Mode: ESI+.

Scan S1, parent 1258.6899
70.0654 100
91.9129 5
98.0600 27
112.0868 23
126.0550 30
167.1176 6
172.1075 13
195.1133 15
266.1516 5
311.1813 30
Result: By mass alone: 172.1075 C7H14N3O2+, 126.0550 C6H8NO2+, 112.0868 C5H10N3+, 98.0600 C5H8NO+, 70.0654 C4H8N+. Commonly read as 70.0654 (proline immonium), though other structures fit. Formula: undetermined. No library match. RT 176 s.

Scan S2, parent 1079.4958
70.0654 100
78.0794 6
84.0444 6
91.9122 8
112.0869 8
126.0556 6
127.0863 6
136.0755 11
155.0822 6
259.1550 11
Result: By mass alone: 136.0755 C8H10NO+, 127.0863 C6H11N2O+, 126.0556 C6H8NO2+, 112.0869 C5H10N3+, 84.0444 C4H6NO+, 70.0654 C4H8N+. Commonly read as 70.0654 (proline immonium), though other structures fit. Formula: undetermined. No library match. RT 181 s.

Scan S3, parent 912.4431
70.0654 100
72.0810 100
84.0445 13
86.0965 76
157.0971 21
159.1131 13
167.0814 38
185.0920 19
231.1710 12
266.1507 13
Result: By mass alone: 167.0814 C8H11N2O2+, 159.1131 C7H15N2O2+, 157.0971 C7H13N2O2+, 86.0965 C5H12N+, 84.0445 C4H6NO+, 72.0810 C4H10N+, 70.0654 C4H8N+. Commonly read as 86.0965 (leucine or isoleucine immonium), 70.0654 (proline immonium), though other structures fit. Formula: undetermined. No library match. RT 186 s.

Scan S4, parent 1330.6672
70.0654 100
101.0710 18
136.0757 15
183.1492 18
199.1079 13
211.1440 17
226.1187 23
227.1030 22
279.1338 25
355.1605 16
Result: By mass alone: 136.0757 C8H10NO+, 101.0710 C4H9N2O+, 70.0654 C4H8N+. Commonly read as 70.0654 (proline immonium), though other structures fit. Formula: undetermined. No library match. RT 188 s.

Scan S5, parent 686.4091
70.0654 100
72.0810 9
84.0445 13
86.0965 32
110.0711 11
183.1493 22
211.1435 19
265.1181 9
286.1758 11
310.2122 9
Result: By mass alone: 110.0711 C5H8N3+, 86.0965 C5H12N+, 84.0445 C4H6NO+, 72.0810 C4H10N+, 70.0654 C4H8N+. Commonly read as 86.0965 (leucine or isoleucine immonium), 70.0654 (proline immonium), though other structures fit. Formula: undetermined. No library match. RT 192 s.

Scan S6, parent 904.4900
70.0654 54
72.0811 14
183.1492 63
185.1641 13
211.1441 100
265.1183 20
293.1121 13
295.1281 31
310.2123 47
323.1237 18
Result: By mass alone: 72.0811 C4H10N+, 70.0654 C4H8N+. Commonly read as 70.0654 (proline immonium), though other structures fit. Formula: undetermined. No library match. RT 193 s.

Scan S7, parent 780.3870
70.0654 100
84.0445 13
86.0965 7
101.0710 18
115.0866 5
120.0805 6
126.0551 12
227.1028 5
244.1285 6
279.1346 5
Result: By mass alone: 126.0551 C6H8NO2+, 120.0805 C8H10N+, 101.0710 C4H9N2O+, 86.0965 C5H12N+, 84.0445 C4H6NO+, 70.0654 C4H8N+. Commonly read as 70.0654 (proline immonium), though other structures fit. Formula: undetermined. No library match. RT 193 s.

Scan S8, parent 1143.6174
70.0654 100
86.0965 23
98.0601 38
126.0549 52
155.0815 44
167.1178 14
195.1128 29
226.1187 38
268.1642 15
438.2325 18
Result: By mass alone: 167.1178 C9H15N2O+, 155.0815 C7H11N2O2+, 126.0549 C6H8NO2+, 98.0601 C5H8NO+, 86.0965 C5H12N+, 70.0654 C4H8N+. Commonly read as 86.0965 (leucine or isoleucine immonium), 70.0654 (proline immonium), though other structures fit. Formula: undetermined. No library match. RT 199 s.

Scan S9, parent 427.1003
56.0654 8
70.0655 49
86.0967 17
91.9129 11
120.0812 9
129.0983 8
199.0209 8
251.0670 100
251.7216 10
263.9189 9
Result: By mass alone: 120.0812 C8H10N+, 86.0967 C5H12N+, 70.0655 C4H8N+. Commonly read as 86.0967 (leucine or isoleucine immonium), 70.0655 (proline immonium), though other structures fit. Formula: undetermined. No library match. RT 222 s.

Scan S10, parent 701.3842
70.0654 100 C4H8N+
86.0966 13 C5H12N+
120.0811 17 C8H10N+
127.0868 10 C6H11N2O+
342.1793 10 C17H25N3NaO3+
388.1836 12
455.2635 15
501.2673 10
568.3461 29
701.3840 41 C33H54N6NaO9+ precursor
Result: C33H54N6NaO9+; most likely C33H54N6O9 as [M+Na]+. No structure assigned. Likely class: Polypeptides. This ion alone may not settle the call. Estimated probability 0.89. RT 225 s.

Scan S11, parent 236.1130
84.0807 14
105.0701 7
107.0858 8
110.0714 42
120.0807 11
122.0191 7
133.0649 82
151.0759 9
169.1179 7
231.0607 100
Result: By mass alone: 110.0714 C5H8N3+, 84.0807 C5H10N+. Commonly read as 110.0714 (histidine immonium), though other structures fit. Formula: undetermined. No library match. RT 249 s.

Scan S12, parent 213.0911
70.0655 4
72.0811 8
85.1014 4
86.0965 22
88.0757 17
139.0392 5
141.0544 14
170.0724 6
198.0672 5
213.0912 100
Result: By mass alone: 88.0757 C4H10NO+, 86.0965 C5H12N+, 72.0811 C4H10N+, 70.0655 C4H8N+. Commonly read as 86.0965 (leucine or isoleucine immonium), 70.0655 (proline immonium), though other structures fit. Formula: undetermined. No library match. RT 257 s.

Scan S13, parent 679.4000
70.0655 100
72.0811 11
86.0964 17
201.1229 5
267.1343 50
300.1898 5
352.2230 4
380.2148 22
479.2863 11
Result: By mass alone: 86.0964 C5H12N+, 72.0811 C4H10N+, 70.0655 C4H8N+. Commonly read as 86.0964 (leucine or isoleucine immonium), 70.0655 (proline immonium), though other structures fit. Formula: undetermined. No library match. RT 258 s.

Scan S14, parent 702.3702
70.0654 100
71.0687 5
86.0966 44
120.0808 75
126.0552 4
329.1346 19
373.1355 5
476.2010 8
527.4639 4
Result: By mass alone: 120.0808 C8H10N+, 86.0966 C5H12N+, 70.0654 C4H8N+. Commonly read as 120.0808 (phenylalanine immonium), 86.0966 (leucine or isoleucine immonium), 70.0654 (proline immonium), though other structures fit. Formula: undetermined. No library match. RT 263 s.

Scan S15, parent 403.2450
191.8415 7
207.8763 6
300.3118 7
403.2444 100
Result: Best ion formula, uncertain: C22H36NaO5+. RT 299 s.

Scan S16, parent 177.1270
81.0335 40 C5H5O+ loss of C7H12
85.0285 71
91.0544 37 C7H7+ loss of C5H10O
93.0699 38 C7H9+ loss of C5H8O
109.0285 66
119.0489 38 C8H7O+ loss of C4H10
121.0647 37 C8H9O+ loss of C4H8
121.1012 34 C9H13+ loss of C3H4O
149.0597 40
177.1274 100 C12H17O+ precursor
Result: The ion is C12H17O+. Estimated probability 1.00. RT 339 s.

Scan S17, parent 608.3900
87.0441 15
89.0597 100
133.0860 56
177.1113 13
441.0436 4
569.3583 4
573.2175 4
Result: By mass alone: 133.0860 C6H13O3+, 89.0597 C4H9O2+, 87.0441 C4H7O2+. Commonly read as 133.0860 (polyethylene glycol unit), 89.0597 (polyethylene glycol unit), though other structures fit. Ranked ion formulas (unconfirmed): C32H54N3O8+ (77% of fragment height). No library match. RT 425 s.

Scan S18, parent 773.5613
57.0704 15 C4H9+
71.0859 18 C5H11+
85.1012 15 C6H13+
87.0438 12 C4H7O2+
89.0597 100 C4H9O2+
91.9108 8
117.0909 10 C6H13O2+
133.0861 54 C6H13O3+
156.9795 8
540.9975 9
Result: C39H81O14+; most likely C39H80O14 as [M+H]+. No structure assigned. Likely class: Organooxygen compounds. Estimated probability 0.79. RT 427 s.
Structure candidates for C39H80O14 [M+H]+, most likely first: CCCCCCCCCCCCCOCCOCCOCCOCCOCCOCCOCCOCCOCCOCCOCCOCCOCCO, p=29% | CC(C)CCCCCCCCCCOCCOCCOCCOCCOCCOCCOCCOCCOCCOCCOCCOCCOCCO, p=4% | other, p=67%

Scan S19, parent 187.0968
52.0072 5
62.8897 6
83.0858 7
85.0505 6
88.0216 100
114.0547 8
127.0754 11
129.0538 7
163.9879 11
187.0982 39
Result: Best ion formula, uncertain: C9H15O4+. A better scan would help confirm this. RT 438 s.

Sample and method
Source: Homo sapiens
Instrument: Q Exactive
Study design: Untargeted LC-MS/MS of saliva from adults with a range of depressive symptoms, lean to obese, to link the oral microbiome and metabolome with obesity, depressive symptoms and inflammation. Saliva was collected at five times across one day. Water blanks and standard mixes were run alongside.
Sample: time: 19:00 h; material: saliva; extract: 80% methanol
Data set: SEED - Saliva Dataset
MassIVE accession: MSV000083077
